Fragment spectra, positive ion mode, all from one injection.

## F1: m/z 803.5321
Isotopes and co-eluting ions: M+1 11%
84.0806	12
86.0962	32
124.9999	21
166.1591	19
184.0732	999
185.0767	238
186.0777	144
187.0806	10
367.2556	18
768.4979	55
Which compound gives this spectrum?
Tentative composition C45H76N2O8P+. Another ion of the same compound would help confirm this. (p = 0.57). Elutes at 6.0 min. Energy setting: 30.

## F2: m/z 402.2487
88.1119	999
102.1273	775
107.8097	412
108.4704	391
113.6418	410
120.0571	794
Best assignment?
Tentative composition C20H36NO7+. Another ion of the same compound would help confirm this. (p = 0.83) The spectrum may be mixed. Elutes at 6.0 min. Energy setting: 30.

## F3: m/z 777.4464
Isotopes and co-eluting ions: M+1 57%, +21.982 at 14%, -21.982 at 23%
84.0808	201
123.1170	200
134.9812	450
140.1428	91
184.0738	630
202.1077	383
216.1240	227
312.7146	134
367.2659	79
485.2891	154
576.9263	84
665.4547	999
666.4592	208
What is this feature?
Small ions: 140.1428 C9H18N+, 123.1170 C9H15+, 84.0808 C5H10N+. Elutes at 6.0 min. Energy setting: 30.

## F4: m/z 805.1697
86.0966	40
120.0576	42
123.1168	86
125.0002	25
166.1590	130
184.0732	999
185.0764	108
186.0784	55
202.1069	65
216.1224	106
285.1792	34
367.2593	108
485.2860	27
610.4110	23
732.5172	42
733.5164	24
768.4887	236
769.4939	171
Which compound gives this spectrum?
Small ions: 166.1590 C11H20N+, 123.1168 C9H15+. The spectrum may be mixed. Elutes at 6.0 min. Energy setting: 30.

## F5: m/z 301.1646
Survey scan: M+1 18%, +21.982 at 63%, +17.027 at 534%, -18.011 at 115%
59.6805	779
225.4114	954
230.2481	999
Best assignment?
Tentative composition C15H25O6+. Another ion of the same compound would help confirm this. Much of the strong signal is not assigned to this ion. Elutes at 6.0 min. Energy setting: 30.

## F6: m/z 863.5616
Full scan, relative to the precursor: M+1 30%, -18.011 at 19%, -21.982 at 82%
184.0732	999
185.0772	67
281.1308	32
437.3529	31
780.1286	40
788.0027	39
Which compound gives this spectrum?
Tentative composition C48H81NO10P+. The selected precursor is its M+1 isotope peak. (p = 0.81). Elutes at 6.0 min. Energy setting: 30.

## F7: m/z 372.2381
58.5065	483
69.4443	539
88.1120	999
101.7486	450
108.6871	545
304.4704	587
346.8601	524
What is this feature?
Tentative composition C19H34NO6+. This scan alone may not settle the call. Much of the strong signal is not assigned to this ion. The spectrum may be mixed. Elutes at 6.0 min. Energy setting: 30.

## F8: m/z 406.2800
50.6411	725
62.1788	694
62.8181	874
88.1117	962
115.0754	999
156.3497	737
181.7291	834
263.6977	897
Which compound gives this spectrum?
Tentative composition C20H40NO7+. This scan alone may not settle the call. Much of the strong signal is not assigned to this ion. The spectrum may be mixed. Elutes at 6.0 min. Energy setting: 30.

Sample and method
Mass spectrometer: Thermo Orbitrap ID-X Tribrid
Method: positive mode lipidomics, C18
Run type: pooled QC
Sample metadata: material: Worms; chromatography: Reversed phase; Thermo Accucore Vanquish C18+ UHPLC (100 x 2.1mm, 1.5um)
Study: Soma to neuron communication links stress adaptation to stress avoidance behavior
